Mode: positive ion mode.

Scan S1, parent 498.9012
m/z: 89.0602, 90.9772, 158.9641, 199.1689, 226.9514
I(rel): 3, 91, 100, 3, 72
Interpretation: Probably not a sample metabolite as such: salt cluster ion, C7H3O10F6Na6+. RT = 2004 s

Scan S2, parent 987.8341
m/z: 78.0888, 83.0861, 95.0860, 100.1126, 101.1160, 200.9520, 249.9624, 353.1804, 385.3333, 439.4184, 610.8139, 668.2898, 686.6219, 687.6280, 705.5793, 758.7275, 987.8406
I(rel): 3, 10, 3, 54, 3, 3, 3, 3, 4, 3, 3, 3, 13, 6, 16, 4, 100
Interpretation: Low-mass fragments fit 100.1126 C6H14N+, 95.0860 C7H11+, 83.0861 C6H11+. RT = 2004 s

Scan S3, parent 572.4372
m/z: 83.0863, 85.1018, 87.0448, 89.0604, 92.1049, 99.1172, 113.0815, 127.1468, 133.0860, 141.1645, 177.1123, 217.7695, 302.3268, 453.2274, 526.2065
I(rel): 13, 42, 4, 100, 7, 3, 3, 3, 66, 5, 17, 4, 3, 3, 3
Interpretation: [M+NH4]+ of C28H58O10; a weak lead is CCCCCCCCCCOCCOCCOCCOCCOCCOCCOCCOCCOCCO or something close to it. Class: Organooxygen compounds. RT = 2005 s.
Candidates for C28H58O10 [M+NH4]+, with the chance of each: CCCCCCCCCCOCCOCCOCCOCCOCCOCCOCCOCCOCCO 0.32; CC(C)CCCCCCCOCCOCCOCCOCCOCCOCCOCCOCCOCCO 0.04; not listed 0.64
Peak assignments: m/z 177.1123 C8H17O4+; m/z 141.1645 C10H21+; m/z 133.0860 C6H13O3+; m/z 89.0604 C4H9O2+; m/z 87.0448 C4H7O2+; m/z 85.1018 C6H13+; m/z 83.0863 C6H11+

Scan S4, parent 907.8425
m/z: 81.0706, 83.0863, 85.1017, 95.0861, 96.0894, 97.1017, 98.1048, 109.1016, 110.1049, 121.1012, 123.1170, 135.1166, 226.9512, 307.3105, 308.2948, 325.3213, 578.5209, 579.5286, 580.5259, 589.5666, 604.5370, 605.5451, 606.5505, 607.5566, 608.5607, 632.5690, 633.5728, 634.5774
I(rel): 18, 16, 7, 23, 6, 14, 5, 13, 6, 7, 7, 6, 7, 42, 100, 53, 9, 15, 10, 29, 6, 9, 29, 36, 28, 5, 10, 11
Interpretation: Ion formula probably C56H111N2O6+. This ion alone may not settle the call. RT = 2006 s

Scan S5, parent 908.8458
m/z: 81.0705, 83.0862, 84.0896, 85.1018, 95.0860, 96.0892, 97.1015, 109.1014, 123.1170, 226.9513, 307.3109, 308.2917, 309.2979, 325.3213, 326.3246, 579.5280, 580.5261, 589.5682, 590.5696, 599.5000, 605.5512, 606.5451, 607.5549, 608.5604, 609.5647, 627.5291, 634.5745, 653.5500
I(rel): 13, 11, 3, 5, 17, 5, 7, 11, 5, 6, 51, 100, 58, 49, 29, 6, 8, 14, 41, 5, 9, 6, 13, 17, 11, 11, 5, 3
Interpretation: Low-mass fragments fit 123.1170 C9H15+, 109.1014 C8H13+, 97.1015 C7H13+, 95.0860 C7H11+, 85.1018 C6H13+, 83.0862 C6H11+, 81.0705 C6H9+. RT = 2007 s

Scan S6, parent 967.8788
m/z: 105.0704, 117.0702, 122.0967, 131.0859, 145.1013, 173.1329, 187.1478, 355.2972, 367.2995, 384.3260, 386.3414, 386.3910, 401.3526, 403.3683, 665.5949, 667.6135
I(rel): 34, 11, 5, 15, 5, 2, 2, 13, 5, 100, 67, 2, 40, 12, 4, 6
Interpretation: Low-mass fragments fit 145.1013 C11H13+, 131.0859 C10H11+, 117.0702 C9H9+, 105.0704 C8H9+. RT = 2007 s

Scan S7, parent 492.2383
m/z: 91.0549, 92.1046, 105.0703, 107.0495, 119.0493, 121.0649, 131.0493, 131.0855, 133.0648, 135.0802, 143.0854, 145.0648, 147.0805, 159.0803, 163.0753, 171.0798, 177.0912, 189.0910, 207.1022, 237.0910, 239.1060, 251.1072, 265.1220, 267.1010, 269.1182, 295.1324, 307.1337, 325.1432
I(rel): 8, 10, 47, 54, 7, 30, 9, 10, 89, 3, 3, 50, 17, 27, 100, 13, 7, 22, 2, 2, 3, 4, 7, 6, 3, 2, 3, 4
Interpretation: Likely formula C29H30O6 ([M+NH4]+, ion C29H34NO6+). RT = 2008 s.
Candidates for C29H30O6 [M+NH4]+, with the chance of each: c1ccc(OCC2CO2)c(Cc2cccc(Cc3ccccc3OCC3CO3)c2OCC2CO2)c1 0.09; CC(c1ccc(OCC2CO2)cc1)(c1ccc(OCC2CO2)cc1)c1ccc(OCC2CO2)cc1 0.06; c1cc(OCC2CO2)ccc1Cc1ccc(Cc2ccc(OCC3CO3)cc2)c(OCC2CO2)c1 0.04; not listed 0.81
Peak assignments: m/z 189.0910 C12H13O2+; m/z 177.0912 C11H13O2+; m/z 163.0753 C10H11O2+; m/z 159.0803 C11H11O+; m/z 147.0805 C10H11O+; m/z 145.0648 C10H9O+; m/z 133.0648 C9H9O+; m/z 131.0855 C10H11+; m/z 131.0493 C9H7O+; m/z 121.0649 C8H9O+; m/z 119.0493 C8H7O+; m/z 107.0495 C7H7O+; m/z 105.0703 C8H9+; m/z 91.0549 C7H7+

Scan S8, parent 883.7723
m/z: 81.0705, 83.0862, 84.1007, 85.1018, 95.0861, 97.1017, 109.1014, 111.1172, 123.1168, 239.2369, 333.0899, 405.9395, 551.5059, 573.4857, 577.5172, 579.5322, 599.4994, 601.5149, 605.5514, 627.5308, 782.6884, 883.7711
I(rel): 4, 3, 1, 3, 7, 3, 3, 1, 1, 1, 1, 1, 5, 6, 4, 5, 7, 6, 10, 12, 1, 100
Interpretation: The ion is C55H104NaO6+. Class: Glycerolipids. RT = 2010 s.
Peak assignments: m/z 883.7711 precursor; m/z 577.5172 C35H70NaO4+; m/z 551.5059 C35H67O4+; m/z 123.1168 C9H15+; m/z 111.1172 C8H15+; m/z 109.1014 C8H13+; m/z 97.1017 C7H13+; m/z 95.0861 C7H11+; m/z 85.1018 C6H13+; m/z 83.0862 C6H11+; m/z 81.0705 C6H9+

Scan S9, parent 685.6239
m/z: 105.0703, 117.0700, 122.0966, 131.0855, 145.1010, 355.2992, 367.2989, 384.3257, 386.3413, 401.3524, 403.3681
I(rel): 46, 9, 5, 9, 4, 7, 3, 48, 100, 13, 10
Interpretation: Ion formula probably C44H81N2O3+. RT = 2011 s

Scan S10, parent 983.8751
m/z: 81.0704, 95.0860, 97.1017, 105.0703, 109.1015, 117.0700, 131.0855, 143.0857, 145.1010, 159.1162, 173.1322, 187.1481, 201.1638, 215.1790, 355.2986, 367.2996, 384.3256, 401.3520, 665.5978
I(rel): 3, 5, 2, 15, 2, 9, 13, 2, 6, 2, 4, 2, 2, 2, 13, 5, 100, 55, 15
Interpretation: Low-mass fragments fit 117.0700 C9H9+, 105.0703 C8H9+. RT = 2012 s

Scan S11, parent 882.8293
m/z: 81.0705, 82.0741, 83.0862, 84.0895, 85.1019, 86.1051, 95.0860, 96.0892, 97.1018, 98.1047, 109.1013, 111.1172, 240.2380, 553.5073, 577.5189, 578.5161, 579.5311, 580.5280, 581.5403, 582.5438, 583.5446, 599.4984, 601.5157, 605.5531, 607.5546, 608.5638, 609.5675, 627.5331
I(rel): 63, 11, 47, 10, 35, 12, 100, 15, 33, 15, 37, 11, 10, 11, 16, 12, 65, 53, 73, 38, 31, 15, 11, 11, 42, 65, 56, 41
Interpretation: Low-mass fragments fit 111.1172 C8H15+, 109.1013 C8H13+, 97.1018 C7H13+, 95.0860 C7H11+, 85.1019 C6H13+, 83.0862 C6H11+, 81.0705 C6H9+. RT = 2013 s

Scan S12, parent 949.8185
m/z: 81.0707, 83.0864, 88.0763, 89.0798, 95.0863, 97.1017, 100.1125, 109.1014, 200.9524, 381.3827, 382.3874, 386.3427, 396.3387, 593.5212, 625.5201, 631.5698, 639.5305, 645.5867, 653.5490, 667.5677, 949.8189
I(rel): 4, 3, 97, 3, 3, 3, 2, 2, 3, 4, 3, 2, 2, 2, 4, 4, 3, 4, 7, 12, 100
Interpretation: Ion formula probably C60H110NaO6+. This ion alone may not settle the call. RT = 2014 s

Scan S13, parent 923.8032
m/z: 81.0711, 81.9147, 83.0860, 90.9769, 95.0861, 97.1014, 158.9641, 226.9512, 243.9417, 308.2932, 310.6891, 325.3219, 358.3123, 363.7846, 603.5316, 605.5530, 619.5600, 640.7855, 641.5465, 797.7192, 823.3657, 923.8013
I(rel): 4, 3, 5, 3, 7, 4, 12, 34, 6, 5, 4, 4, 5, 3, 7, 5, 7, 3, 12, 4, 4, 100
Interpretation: Low-mass fragments fit 97.1014 C7H13+, 95.0861 C7H11+, 83.0860 C6H11+. RT = 2014 s

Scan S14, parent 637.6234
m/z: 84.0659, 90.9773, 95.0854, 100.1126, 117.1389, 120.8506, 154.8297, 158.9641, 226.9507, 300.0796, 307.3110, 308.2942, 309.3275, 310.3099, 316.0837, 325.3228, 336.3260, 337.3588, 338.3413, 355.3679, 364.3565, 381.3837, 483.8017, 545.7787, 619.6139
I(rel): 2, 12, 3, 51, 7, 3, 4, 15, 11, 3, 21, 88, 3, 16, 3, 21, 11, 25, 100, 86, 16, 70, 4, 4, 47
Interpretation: Likely formula C40H80N2O3 ([M+H]+, ion C40H81N2O3+). RT = 2014 s

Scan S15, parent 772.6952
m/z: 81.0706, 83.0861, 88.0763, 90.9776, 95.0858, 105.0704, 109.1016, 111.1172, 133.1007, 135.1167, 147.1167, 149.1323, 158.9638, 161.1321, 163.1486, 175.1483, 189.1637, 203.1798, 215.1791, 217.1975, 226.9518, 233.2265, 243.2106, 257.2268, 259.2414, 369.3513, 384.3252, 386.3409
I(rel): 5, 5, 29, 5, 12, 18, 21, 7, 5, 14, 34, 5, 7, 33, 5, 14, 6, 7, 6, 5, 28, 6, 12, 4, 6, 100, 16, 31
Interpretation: The ion is C53H90NO2+. RT = 2015 s

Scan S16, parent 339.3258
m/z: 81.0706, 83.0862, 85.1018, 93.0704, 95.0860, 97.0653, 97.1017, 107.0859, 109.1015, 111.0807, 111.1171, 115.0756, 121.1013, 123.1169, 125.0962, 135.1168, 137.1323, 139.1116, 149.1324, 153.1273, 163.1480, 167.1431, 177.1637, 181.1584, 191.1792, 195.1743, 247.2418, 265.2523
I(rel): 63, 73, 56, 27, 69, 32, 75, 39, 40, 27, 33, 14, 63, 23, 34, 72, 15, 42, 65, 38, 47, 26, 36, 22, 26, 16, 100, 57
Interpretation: The ion is C22H43O2+. Class: Fatty Acyls. RT = 2015 s.
Peak assignments: m/z 195.1743 C13H23O+; m/z 177.1637 C13H21+; m/z 167.1431 C11H19O+; m/z 163.1480 C12H19+; m/z 153.1273 C10H17O+; m/z 149.1324 C11H17+; m/z 139.1116 C9H15O+; m/z 137.1323 C10H17+; m/z 135.1168 C10H15+; m/z 125.0962 C8H13O+; m/z 123.1169 C9H15+; m/z 121.1013 C9H13+; m/z 115.0756 C6H11O2+; m/z 111.1171 C8H15+; m/z 111.0807 C7H11O+; m/z 109.1015 C8H13+; m/z 107.0859 C8H11+; m/z 97.1017 C7H13+; m/z 97.0653 C6H9O+; m/z 95.0860 C7H11+; m/z 93.0704 C7H9+; m/z 85.1018 C6H13+; m/z 83.0862 C6H11+; m/z 81.0706 C6H9+

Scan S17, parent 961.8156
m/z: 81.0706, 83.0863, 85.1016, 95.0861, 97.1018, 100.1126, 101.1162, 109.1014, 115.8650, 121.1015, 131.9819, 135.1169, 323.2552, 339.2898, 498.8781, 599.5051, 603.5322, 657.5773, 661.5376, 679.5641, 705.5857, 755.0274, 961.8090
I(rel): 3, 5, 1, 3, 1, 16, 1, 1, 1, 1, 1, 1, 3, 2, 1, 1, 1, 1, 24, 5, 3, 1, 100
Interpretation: Low-mass fragments fit 109.1014 C8H13+, 100.1126 C6H14N+, 95.0861 C7H11+, 83.0863 C6H11+, 81.0706 C6H9+. RT = 2015 s

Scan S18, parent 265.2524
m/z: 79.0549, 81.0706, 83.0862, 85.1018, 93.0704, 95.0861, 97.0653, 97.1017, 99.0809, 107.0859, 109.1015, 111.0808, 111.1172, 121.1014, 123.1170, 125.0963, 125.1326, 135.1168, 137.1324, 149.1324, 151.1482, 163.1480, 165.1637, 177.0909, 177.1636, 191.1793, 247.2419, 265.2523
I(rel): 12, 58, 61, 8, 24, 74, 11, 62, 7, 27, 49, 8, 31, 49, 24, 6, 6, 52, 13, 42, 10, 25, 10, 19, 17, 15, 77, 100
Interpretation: The ion is C18H33O+. Class: Fatty Acyls. RT = 2017 s.
Peak assignments: m/z 265.2523 precursor; m/z 191.1793 C14H23+; m/z 177.1636 C13H21+; m/z 165.1637 C12H21+; m/z 163.1480 C12H19+; m/z 151.1482 C11H19+; m/z 149.1324 C11H17+; m/z 137.1324 C10H17+; m/z 135.1168 C10H15+; m/z 125.1326 C9H17+; m/z 125.0963 C8H13O+; m/z 123.1170 C9H15+; m/z 121.1014 C9H13+; m/z 111.1172 C8H15+; m/z 111.0808 C7H11O+; m/z 109.1015 C8H13+; m/z 107.0859 C8H11+; m/z 99.0809 C6H11O+; m/z 97.1017 C7H13+; m/z 97.0653 C6H9O+; m/z 95.0861 C7H11+; m/z 93.0704 C7H9+; m/z 85.1018 C6H13+; m/z 83.0862 C6H11+; m/z 81.0706 C6H9+; m/z 79.0549 C6H7+

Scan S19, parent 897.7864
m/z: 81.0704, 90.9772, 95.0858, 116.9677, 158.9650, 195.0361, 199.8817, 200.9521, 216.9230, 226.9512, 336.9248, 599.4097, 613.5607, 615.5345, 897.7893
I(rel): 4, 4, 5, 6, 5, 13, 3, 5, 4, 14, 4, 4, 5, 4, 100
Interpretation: Ion formula probably C56H106NaO6+. This ion alone may not settle the call. RT = 2018 s

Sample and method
Organism: Homo sapiens
Instrument: Exactive (Thermo Scientific)
Preparation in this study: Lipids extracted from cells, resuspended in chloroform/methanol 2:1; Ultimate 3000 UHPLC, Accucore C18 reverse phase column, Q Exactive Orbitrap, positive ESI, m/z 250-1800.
Sample metadata: extract: chloroform/methanol; material: hepatoma cells; treatment: untreated control; strain: HepG2
Data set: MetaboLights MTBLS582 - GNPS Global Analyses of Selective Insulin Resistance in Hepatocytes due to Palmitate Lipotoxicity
